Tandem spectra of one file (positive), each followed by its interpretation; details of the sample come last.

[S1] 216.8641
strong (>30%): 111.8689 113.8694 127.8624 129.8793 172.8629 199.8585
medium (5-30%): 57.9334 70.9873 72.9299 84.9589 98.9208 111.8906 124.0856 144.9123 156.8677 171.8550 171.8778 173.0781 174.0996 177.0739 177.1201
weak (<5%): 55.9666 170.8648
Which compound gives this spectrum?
Reads as inorganic or metal-containing ion. It comes off at 900 s.

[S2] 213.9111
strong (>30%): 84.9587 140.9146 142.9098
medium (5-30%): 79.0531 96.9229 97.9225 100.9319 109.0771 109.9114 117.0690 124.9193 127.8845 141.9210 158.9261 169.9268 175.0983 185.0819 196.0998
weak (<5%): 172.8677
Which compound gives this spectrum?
Reads as inorganic or metal-containing ion. It comes off at 896 s.

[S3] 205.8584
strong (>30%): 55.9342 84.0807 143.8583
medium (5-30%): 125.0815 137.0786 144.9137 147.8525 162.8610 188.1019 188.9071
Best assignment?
Reads as inorganic or metal-containing ion. It comes off at 904 s.

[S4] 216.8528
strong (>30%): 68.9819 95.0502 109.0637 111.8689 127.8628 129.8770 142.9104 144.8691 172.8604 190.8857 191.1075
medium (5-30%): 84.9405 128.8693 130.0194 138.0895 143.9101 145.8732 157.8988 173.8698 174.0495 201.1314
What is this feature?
Reads as inorganic or metal-containing ion. It comes off at 928 s.

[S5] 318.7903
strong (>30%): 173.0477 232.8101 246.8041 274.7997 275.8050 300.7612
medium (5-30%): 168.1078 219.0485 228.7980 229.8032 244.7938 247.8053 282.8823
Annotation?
Reads as inorganic or metal-containing ion. It comes off at 917 s.

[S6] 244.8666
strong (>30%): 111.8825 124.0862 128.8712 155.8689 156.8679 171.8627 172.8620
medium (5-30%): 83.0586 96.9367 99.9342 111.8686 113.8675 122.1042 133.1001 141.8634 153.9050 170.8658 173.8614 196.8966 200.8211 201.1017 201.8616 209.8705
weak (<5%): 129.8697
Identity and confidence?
Reads as inorganic or metal-containing ion. It comes off at 900 s.

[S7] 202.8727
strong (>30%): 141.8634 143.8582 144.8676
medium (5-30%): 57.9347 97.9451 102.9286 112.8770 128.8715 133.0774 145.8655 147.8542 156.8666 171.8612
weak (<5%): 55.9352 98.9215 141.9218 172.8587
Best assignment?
Reads as inorganic or metal-containing ion. It comes off at 909 s.

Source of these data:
Acquired on: 6545 Q-TOF LC/MS
Run type: blank
Method: Agilent 6545 Q-TOF LC/MS
Study: South African Tunicate 2018 collection in Algoa Bay
Keywords: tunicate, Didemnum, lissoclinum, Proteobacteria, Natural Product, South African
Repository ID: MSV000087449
